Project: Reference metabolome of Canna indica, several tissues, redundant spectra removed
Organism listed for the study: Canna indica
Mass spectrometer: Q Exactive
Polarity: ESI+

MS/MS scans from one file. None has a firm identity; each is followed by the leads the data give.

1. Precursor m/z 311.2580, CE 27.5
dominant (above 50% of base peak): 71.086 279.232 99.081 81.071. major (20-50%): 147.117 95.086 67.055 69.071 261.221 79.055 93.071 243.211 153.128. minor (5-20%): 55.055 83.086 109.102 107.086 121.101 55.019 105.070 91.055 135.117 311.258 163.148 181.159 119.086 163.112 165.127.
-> A weak lead: FA 18:2;O methyl ester, C19H34O3, [M+H]+.
Peak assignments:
  55.019 = C3H3O+
  55.055 = C4H7+
  67.055 = C5H7+
  69.071 = C5H9+
  71.086 = C5H11+
  79.055 = C6H7+
  81.071 = C6H9+
  83.086 = C6H11+
  91.055 = C7H7+
  93.071 = C7H9+
  95.086 = C7H11+
  99.081 = C6H11O+
  105.070 = C8H9+
  107.086 = C8H11+
  109.102 = C8H13+
  119.086 = C9H11+
  121.101 = C9H13+
  135.117 = C10H15+
  147.117 = C11H15+
  153.128 = C10H17O+
  163.112 = C11H15O+
  163.148 = C12H19+
  165.127 = C11H17O+
  181.159 = C12H21O+
  243.211 = C18H27+
  261.221 = C18H29O+
  279.232 = C18H31O2+
  311.258 = C19H35O3+ (precursor)

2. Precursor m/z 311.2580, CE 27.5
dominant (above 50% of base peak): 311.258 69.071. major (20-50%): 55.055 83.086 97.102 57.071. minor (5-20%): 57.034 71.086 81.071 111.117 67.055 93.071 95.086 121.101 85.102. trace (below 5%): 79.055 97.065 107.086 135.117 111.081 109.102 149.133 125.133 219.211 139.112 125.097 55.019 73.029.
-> A weak lead: MG 16:1, C19H36O4, [M+H-H2O]+.
Peak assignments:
  55.055 = C4H7+
  57.034 = C3H5O+
  57.071 = C4H9+
  67.055 = C5H7+
  69.071 = C5H9+
  71.086 = C5H11+
  79.055 = C6H7+
  81.071 = C6H9+
  83.086 = C6H11+
  85.102 = C6H13+
  93.071 = C7H9+
  95.086 = C7H11+
  97.065 = C6H9O+
  97.102 = C7H13+
  107.086 = C8H11+
  109.102 = C8H13+
  111.081 = C7H11O+
  111.117 = C8H15+
  121.101 = C9H13+
  125.133 = C9H17+
  135.117 = C10H15+
  149.133 = C11H17+
  311.258 = C19H35O3+ (precursor)

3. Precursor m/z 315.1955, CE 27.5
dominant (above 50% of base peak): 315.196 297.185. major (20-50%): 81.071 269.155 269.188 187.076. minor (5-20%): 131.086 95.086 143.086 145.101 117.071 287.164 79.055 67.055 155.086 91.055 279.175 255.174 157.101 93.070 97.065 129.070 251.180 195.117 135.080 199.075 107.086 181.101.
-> Composition C20H27O3+; not identified further.
Peak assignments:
  67.055 = C5H7+
  79.055 = C6H7+
  81.071 = C6H9+
  91.055 = C7H7+
  93.070 = C7H9+
  95.086 = C7H11+
  97.065 = C6H9O+
  107.086 = C8H11+
  117.071 = C9H9+
  129.070 = C10H9+
  131.086 = C10H11+
  135.080 = C9H11O+
  143.086 = C11H11+
  145.101 = C11H13+
  155.086 = C12H11+
  157.101 = C12H13+
  181.101 = C14H13+
  187.076 = C12H11O2+
  195.117 = C15H15+
  251.180 = C19H23+
  255.174 = C18H23O+
  269.155 = C18H21O2+
  279.175 = C20H23O+
  315.196 = C20H27O3+ (precursor)

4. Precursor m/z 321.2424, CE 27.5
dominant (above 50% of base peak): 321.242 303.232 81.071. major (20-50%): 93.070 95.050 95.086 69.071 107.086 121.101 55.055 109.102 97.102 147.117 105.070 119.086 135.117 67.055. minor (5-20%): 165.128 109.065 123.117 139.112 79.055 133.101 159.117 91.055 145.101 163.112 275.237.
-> Composition C20H33O3+; not identified further.
Peak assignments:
  55.055 = C4H7+
  67.055 = C5H7+
  69.071 = C5H9+
  79.055 = C6H7+
  81.071 = C6H9+
  91.055 = C7H7+
  93.070 = C7H9+
  95.050 = C6H7O+
  95.086 = C7H11+
  97.102 = C7H13+
  105.070 = C8H9+
  107.086 = C8H11+
  109.065 = C7H9O+
  109.102 = C8H13+
  119.086 = C9H11+
  121.101 = C9H13+
  123.117 = C9H15+
  133.101 = C10H13+
  135.117 = C10H15+
  139.112 = C9H15O+
  145.101 = C11H13+
  147.117 = C11H15+
  159.117 = C12H15+
  163.112 = C11H15O+
  165.128 = C11H17O+
  321.242 = C20H33O3+ (precursor)

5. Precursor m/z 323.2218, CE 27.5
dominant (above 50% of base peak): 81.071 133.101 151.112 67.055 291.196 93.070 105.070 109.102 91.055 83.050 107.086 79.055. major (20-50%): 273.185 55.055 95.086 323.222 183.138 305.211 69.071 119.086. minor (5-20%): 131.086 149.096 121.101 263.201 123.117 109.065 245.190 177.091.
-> A weak lead: FA 18:4;O2 methyl ester, C19H30O4, [M+H]+.
Peak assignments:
  55.055 = C4H7+
  67.055 = C5H7+
  69.071 = C5H9+
  79.055 = C6H7+
  81.071 = C6H9+
  83.050 = C5H7O+
  91.055 = C7H7+
  93.070 = C7H9+
  95.086 = C7H11+
  105.070 = C8H9+
  107.086 = C8H11+
  109.065 = C7H9O+
  109.102 = C8H13+
  119.086 = C9H11+
  121.101 = C9H13+
  123.117 = C9H15+
  131.086 = C10H11+
  133.101 = C10H13+
  149.096 = C10H13O+
  151.112 = C10H15O+
  177.091 = C11H13O2+
  183.138 = C11H19O2+
  263.201 = C17H27O2+
  273.185 = C18H25O2+
  291.196 = C18H27O3+
  305.211 = C19H29O3+
  323.222 = C19H31O4+ (precursor)

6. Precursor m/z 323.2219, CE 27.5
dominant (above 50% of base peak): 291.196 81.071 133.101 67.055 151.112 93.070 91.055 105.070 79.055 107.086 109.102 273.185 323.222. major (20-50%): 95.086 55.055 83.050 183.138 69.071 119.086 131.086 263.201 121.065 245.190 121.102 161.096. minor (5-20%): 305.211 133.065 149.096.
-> A weak lead: FA 18:4;O2 methyl ester, C19H30O4, [M+H]+.
Peak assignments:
  55.055 = C4H7+
  67.055 = C5H7+
  69.071 = C5H9+
  79.055 = C6H7+
  81.071 = C6H9+
  83.050 = C5H7O+
  91.055 = C7H7+
  93.070 = C7H9+
  95.086 = C7H11+
  105.070 = C8H9+
  107.086 = C8H11+
  109.102 = C8H13+
  119.086 = C9H11+
  121.065 = C8H9O+
  121.102 = C9H13+
  131.086 = C10H11+
  133.065 = C9H9O+
  133.101 = C10H13+
  149.096 = C10H13O+
  151.112 = C10H15O+
  161.096 = C11H13O+
  183.138 = C11H19O2+
  245.190 = C17H25O+
  263.201 = C17H27O2+
  273.185 = C18H25O2+
  291.196 = C18H27O3+
  323.222 = C19H31O4+ (precursor)

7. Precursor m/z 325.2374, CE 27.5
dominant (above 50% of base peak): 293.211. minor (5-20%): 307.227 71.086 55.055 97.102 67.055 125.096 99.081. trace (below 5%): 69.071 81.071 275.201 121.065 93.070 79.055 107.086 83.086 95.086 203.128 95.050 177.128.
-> A weak lead: FA 18:3;O2 methyl ester, C19H32O4, [M+H]+.
Peak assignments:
  55.055 = C4H7+
  67.055 = C5H7+
  69.071 = C5H9+
  71.086 = C5H11+
  81.071 = C6H9+
  97.102 = C7H13+
  99.081 = C6H11O+
  125.096 = C8H13O+
  275.201 = C18H27O2+
  293.211 = C18H29O3+

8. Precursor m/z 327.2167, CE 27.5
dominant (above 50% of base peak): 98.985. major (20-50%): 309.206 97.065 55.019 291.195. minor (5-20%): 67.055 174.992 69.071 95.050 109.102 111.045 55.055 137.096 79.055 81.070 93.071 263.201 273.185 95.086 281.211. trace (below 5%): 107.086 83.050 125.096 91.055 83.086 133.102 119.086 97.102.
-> Composition C18H31O5+; not identified further.

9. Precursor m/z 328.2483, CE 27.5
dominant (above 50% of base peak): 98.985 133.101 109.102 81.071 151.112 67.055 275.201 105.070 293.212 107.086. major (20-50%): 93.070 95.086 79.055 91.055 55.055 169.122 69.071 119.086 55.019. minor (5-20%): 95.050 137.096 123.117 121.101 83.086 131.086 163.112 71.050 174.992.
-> Likely formula C18H30O4 ([M+NH4]+, ion C18H34NO4+).
Peak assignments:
  55.019 = C3H3O+
  55.055 = C4H7+
  67.055 = C5H7+
  69.071 = C5H9+
  71.050 = C4H7O+
  79.055 = C6H7+
  81.071 = C6H9+
  83.086 = C6H11+
  91.055 = C7H7+
  93.070 = C7H9+
  95.050 = C6H7O+
  95.086 = C7H11+
  105.070 = C8H9+
  107.086 = C8H11+
  109.102 = C8H13+
  119.086 = C9H11+
  121.101 = C9H13+
  123.117 = C9H15+
  131.086 = C10H11+
  133.101 = C10H13+
  137.096 = C9H13O+
  151.112 = C10H15O+
  163.112 = C11H15O+
  169.122 = C10H17O2+
  275.201 = C18H27O2+
  293.212 = C18H29O3+

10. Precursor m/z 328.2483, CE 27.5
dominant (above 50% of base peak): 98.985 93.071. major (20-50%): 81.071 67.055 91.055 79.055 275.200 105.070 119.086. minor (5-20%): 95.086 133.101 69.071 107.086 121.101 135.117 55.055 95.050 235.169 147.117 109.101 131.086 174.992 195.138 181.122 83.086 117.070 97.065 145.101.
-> Likely formula C18H30O4 ([M+NH4]+, ion C18H34NO4+).
Peak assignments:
  55.055 = C4H7+
  67.055 = C5H7+
  69.071 = C5H9+
  79.055 = C6H7+
  81.071 = C6H9+
  83.086 = C6H11+
  91.055 = C7H7+
  93.071 = C7H9+
  95.050 = C6H7O+
  95.086 = C7H11+
  97.065 = C6H9O+
  105.070 = C8H9+
  107.086 = C8H11+
  109.101 = C8H13+
  117.070 = C9H9+
  119.086 = C9H11+
  121.101 = C9H13+
  131.086 = C10H11+
  133.101 = C10H13+
  135.117 = C10H15+
  145.101 = C11H13+
  147.117 = C11H15+
  181.122 = C11H17O2+
  195.138 = C12H19O2+

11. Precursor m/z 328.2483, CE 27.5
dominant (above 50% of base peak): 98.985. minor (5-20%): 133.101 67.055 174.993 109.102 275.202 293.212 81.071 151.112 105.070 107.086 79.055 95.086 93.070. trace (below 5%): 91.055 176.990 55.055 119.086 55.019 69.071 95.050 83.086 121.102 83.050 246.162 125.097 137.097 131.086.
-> Likely formula C18H30O4 ([M+NH4]+, ion C18H34NO4+). Much of the strong signal is not assigned to this ion.

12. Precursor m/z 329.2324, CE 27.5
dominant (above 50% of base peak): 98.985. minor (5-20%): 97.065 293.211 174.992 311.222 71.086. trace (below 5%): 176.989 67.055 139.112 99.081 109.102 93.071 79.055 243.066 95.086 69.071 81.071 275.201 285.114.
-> Ion formula probably C18H33O5+. Much of the strong signal is not assigned to this ion.

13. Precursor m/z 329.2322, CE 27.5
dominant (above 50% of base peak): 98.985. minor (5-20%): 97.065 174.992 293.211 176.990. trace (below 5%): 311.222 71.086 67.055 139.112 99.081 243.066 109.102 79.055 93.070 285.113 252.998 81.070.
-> Ion formula probably C18H33O5+. Much of the strong signal is not assigned to this ion.

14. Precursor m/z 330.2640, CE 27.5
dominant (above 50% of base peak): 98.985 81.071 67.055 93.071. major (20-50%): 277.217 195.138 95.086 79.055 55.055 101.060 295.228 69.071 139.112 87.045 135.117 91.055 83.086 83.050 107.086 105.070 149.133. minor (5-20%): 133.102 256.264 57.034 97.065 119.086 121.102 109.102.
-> Composition C18H36NO4+; not identified further.
Peak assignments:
  55.055 = C4H7+
  57.034 = C3H5O+
  67.055 = C5H7+
  69.071 = C5H9+
  79.055 = C6H7+
  81.071 = C6H9+
  83.050 = C5H7O+
  83.086 = C6H11+
  87.045 = C4H7O2+
  91.055 = C7H7+
  93.071 = C7H9+
  95.086 = C7H11+
  97.065 = C6H9O+
  101.060 = C5H9O2+
  105.070 = C8H9+
  107.086 = C8H11+
  109.102 = C8H13+
  119.086 = C9H11+
  121.102 = C9H13+
  133.102 = C10H13+
  135.117 = C10H15+
  139.112 = C9H15O+
  149.133 = C11H17+
  256.264 = C16H34NO+
  277.217 = C18H29O2+
  295.228 = C18H31O3+

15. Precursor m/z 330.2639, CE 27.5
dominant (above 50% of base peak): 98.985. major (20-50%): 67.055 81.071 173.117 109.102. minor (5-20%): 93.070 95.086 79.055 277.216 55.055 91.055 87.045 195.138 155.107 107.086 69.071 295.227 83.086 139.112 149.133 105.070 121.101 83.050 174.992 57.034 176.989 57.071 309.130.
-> Likely formula C18H32O4 ([M+NH4]+, ion C18H36NO4+).
Peak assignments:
  55.055 = C4H7+
  57.034 = C3H5O+
  57.071 = C4H9+
  67.055 = C5H7+
  69.071 = C5H9+
  79.055 = C6H7+
  81.071 = C6H9+
  83.050 = C5H7O+
  83.086 = C6H11+
  87.045 = C4H7O2+
  91.055 = C7H7+
  93.070 = C7H9+
  95.086 = C7H11+
  105.070 = C8H9+
  107.086 = C8H11+
  109.102 = C8H13+
  121.101 = C9H13+
  139.112 = C9H15O+
  149.133 = C11H17+
  155.107 = C9H15O2+
  173.117 = C9H17O3+

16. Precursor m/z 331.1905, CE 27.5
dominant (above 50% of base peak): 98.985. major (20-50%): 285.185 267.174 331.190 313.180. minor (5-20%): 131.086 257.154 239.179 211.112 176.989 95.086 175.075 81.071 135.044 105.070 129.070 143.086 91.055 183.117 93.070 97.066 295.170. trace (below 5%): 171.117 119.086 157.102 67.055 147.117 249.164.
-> Composition C20H27O4+; not identified further.

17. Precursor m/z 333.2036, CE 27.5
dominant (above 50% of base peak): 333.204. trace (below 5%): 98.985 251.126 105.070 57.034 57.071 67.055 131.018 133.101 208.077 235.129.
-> Ion formula probably C18H30NaO4+.
Peak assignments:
  57.034 = C3H5O+
  57.071 = C4H9+
  67.055 = C5H7+
  105.070 = C8H9+
  133.101 = C10H13+
  251.126 = C12H20NaO4+
  333.204 = C18H30NaO4+ (precursor)

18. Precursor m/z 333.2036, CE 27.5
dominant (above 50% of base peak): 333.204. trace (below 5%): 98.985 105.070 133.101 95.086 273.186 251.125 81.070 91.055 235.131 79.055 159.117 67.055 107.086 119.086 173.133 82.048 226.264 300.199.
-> Ion formula probably C18H30NaO4+. The call may need more than this one scan.
Peak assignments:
  67.055 = C5H7+
  79.055 = C6H7+
  81.070 = C6H9+
  91.055 = C7H7+
  95.086 = C7H11+
  105.070 = C8H9+
  107.086 = C8H11+
  119.086 = C9H11+
  133.101 = C10H13+
  159.117 = C12H15+
  173.133 = C13H17+
  235.131 = C12H20NaO3+
  273.186 = C18H25O2+
  333.204 = C18H30NaO4+ (precursor)

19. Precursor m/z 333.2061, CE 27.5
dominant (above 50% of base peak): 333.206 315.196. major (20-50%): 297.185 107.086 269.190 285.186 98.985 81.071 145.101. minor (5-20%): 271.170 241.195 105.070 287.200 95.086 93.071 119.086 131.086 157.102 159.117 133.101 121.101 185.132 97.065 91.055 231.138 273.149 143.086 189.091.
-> Likely formula C20H28O4 ([M+H]+, ion C20H29O4+).
Peak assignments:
  81.071 = C6H9+
  91.055 = C7H7+
  93.071 = C7H9+
  95.086 = C7H11+
  97.065 = C6H9O+
  105.070 = C8H9+
  107.086 = C8H11+
  119.086 = C9H11+
  121.101 = C9H13+
  131.086 = C10H11+
  133.101 = C10H13+
  143.086 = C11H11+
  145.101 = C11H13+
  157.102 = C12H13+
  159.117 = C12H15+
  185.132 = C14H17+
  231.138 = C15H19O2+
  241.195 = C18H25+
  269.190 = C19H25O+
  271.170 = C18H23O2+
  273.149 = C17H21O3+
  285.186 = C19H25O2+
  315.196 = C20H27O3+
  333.206 = C20H29O4+ (precursor)
